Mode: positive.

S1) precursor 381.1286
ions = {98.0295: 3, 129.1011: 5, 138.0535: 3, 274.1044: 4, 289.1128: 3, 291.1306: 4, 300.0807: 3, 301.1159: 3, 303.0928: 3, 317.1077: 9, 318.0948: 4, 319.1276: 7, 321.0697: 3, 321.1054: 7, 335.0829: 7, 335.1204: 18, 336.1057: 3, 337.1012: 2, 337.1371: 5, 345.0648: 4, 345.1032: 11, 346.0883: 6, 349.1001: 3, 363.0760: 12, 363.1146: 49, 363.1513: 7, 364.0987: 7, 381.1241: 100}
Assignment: Reads as metal adduct ion. Estimated probability 0.64. tR 1.2 min.

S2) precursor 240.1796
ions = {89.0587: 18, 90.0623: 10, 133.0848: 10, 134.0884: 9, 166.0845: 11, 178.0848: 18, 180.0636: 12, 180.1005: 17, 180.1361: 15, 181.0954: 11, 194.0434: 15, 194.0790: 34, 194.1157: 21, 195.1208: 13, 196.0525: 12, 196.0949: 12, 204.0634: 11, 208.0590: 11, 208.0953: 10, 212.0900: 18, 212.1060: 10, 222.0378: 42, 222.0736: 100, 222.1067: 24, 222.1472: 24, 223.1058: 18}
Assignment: Composition C10H26NO5+; not identified further. A better scan would help confirm this. tR 1.2 min.

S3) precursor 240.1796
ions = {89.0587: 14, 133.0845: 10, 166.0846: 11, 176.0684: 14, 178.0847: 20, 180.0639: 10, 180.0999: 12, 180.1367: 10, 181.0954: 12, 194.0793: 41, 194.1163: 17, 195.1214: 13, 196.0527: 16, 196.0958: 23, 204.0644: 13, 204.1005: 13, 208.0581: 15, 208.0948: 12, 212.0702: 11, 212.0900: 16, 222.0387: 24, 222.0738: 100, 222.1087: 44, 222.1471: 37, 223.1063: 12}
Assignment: Composition C10H26NO5+; not identified further. A better scan would help confirm this. tR 1.3 min.

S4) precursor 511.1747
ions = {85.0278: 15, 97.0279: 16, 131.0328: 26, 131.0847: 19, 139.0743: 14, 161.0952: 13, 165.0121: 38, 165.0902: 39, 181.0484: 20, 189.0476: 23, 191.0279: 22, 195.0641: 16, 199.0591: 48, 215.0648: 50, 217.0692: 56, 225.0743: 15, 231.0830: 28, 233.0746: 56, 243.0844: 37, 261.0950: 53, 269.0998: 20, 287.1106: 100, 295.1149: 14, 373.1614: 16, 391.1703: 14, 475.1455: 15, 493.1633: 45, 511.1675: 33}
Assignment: Neutral losses: H2O to 493.1633. By mass alone: 165.0902 C10H13O2+, 131.0847 C10H11+, 131.0328 C5H7O4+. tR 1.3 min.

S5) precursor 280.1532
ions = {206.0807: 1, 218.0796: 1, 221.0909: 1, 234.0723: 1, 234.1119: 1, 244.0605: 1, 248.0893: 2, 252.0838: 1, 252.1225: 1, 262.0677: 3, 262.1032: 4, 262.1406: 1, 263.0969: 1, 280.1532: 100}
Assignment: Composition C15H22NO4+; not identified further. Another ion of the same compound would help confirm this. tR 1.3 min.

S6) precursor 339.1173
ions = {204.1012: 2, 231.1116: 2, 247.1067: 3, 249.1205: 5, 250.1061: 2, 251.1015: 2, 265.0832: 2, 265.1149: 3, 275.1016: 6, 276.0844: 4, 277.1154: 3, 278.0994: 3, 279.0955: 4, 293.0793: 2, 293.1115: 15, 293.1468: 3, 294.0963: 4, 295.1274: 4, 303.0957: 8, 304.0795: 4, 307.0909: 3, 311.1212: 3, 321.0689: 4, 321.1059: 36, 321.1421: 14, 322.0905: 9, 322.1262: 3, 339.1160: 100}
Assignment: Likely formula C15H18N2O7 ([M+H]+, ion C15H19N2O7+). A better scan would help confirm this. Estimated probability 0.83. tR 1.4 min.

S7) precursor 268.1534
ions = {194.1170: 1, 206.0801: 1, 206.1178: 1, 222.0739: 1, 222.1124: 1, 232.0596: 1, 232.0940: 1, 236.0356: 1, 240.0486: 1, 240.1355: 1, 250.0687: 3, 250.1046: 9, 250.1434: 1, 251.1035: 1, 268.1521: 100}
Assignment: Best ion formula, uncertain: C14H22NO4+. Another ion of the same compound would help confirm this. tR 1.4 min.

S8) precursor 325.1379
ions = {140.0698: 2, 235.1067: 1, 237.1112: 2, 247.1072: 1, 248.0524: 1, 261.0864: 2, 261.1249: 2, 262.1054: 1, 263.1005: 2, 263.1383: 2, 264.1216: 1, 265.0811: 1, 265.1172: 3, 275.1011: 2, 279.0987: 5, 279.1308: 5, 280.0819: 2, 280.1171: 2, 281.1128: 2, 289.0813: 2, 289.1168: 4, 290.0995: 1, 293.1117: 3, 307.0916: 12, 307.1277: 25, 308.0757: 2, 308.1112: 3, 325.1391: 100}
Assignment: Neutral losses: NH3 to 308.1112, H2O to 307.1277, 2 H2O to 289.1168, CH2O2 to 279.1308. By mass alone: 140.0698 C7H10NO2+. tR 1.5 min.

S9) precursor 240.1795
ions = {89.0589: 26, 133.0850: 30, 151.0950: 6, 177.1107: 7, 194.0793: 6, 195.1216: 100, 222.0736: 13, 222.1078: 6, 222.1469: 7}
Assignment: Likely formula C10H22O5 ([M+NH4]+, ion C10H26NO5+). Likely class: Organooxygen compounds. A better scan would help confirm this. Estimated probability 0.78. tR 1.5 min.
Ranked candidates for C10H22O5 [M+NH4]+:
  3,6,9,12-Tetraoxatetradecan-1-ol, CCOCCOCCOCCOCCO (35%)
  not listed (65%)

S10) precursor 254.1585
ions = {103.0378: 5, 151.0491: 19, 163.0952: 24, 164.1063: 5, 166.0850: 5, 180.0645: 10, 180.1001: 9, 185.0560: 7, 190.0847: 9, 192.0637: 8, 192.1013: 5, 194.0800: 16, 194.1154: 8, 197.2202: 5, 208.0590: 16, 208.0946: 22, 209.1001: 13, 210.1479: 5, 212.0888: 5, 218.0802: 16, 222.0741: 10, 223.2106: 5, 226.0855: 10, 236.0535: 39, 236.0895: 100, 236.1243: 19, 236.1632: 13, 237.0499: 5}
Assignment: Composition C10H24NO6+; not identified further. A better scan would help confirm this. tR 1.5 min.

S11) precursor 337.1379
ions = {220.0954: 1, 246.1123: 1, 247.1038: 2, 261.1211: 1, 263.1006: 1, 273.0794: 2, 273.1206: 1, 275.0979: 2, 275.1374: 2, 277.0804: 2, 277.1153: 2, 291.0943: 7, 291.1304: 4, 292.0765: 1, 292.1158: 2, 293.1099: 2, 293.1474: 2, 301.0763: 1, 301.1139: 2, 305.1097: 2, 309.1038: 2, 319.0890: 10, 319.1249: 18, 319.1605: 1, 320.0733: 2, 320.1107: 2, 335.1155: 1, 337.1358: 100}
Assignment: Best ion formula, uncertain: C16H21N2O6+. A better scan would help confirm this. tR 1.5 min.

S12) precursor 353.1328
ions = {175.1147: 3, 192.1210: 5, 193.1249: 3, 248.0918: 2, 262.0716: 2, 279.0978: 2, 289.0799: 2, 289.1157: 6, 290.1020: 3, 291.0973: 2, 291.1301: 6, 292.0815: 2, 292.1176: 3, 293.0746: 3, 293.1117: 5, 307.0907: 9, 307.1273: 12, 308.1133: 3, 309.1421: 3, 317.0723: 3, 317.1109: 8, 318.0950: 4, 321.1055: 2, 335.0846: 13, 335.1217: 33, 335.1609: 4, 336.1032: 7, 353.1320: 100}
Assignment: Best ion formula, uncertain: C16H21N2O7+. A better scan would help confirm this. Estimated probability 0.83. tR 1.6 min.

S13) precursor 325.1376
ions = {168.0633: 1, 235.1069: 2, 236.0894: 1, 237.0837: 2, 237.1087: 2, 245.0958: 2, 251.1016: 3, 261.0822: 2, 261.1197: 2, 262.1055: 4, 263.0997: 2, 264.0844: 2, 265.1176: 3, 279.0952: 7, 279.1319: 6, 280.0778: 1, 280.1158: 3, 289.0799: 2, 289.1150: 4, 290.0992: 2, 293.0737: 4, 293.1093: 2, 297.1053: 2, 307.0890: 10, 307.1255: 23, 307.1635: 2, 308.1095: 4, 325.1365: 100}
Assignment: Peaks explained: 279.1319 C14H19N2O4+, 279.0952 C13H15N2O5+. Likely formula C15H20N2O6 ([M+H]+, ion C15H21N2O6+). tR 1.6 min.

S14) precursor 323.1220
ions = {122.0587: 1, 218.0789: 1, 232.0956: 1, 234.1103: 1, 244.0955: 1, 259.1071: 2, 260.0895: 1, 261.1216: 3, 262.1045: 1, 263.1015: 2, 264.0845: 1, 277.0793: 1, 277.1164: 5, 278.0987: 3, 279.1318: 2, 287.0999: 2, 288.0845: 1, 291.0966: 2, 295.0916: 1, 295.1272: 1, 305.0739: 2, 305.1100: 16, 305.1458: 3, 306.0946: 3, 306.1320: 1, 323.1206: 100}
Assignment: Assigned ions: 306.0946 C15H16NO6+, 277.1164 C14H17N2O4+, 261.1216 C14H17N2O3+. Composition C15H19N2O6+; not identified further. tR 1.6 min.

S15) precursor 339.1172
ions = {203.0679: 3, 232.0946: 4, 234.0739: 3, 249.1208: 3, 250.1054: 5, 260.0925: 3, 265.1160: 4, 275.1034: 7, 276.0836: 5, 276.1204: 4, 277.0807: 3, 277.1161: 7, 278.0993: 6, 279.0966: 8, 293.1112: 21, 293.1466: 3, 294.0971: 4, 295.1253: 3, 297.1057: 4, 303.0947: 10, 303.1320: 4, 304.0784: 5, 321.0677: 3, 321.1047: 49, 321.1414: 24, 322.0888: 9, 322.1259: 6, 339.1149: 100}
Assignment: Likely formula C15H18N2O7 ([M+H]+, ion C15H19N2O7+). tR 1.6 min.

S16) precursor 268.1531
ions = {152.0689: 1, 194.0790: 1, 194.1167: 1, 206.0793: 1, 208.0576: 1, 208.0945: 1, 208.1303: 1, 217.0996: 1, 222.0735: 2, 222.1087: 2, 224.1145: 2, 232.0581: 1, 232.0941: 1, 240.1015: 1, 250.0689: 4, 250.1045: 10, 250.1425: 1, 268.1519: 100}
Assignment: Composition C14H22NO4+; not identified further. Another ion of the same compound would help confirm this. tR 1.6 min.

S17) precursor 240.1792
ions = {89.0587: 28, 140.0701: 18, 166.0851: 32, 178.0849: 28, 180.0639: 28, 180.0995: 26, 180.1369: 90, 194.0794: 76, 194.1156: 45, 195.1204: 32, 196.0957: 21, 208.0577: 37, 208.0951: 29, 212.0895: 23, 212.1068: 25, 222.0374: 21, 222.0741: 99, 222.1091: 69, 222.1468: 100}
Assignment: Composition C10H26NO5+; not identified further. A better scan would help confirm this. tR 1.7 min.

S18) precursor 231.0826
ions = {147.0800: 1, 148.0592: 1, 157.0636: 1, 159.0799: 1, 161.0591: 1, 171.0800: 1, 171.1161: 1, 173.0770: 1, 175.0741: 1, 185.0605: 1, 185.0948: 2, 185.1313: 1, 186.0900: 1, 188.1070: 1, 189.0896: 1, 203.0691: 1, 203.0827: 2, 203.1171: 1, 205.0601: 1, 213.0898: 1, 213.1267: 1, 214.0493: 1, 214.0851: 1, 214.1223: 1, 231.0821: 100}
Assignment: Best ion formula, uncertain: C8H16NaO6+. A better scan would help confirm this. tR 1.7 min.

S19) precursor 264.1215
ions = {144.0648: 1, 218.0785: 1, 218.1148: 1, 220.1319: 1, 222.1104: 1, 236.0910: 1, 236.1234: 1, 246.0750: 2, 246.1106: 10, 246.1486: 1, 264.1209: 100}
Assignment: Likely formula C14H17NO4 ([M+H]+, ion C14H18NO4+). Estimated probability 0.72. tR 1.7 min.

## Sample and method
Source given for the study: environmental samples
Mass spectrometer: LTQ Orbitrap Elite
Sample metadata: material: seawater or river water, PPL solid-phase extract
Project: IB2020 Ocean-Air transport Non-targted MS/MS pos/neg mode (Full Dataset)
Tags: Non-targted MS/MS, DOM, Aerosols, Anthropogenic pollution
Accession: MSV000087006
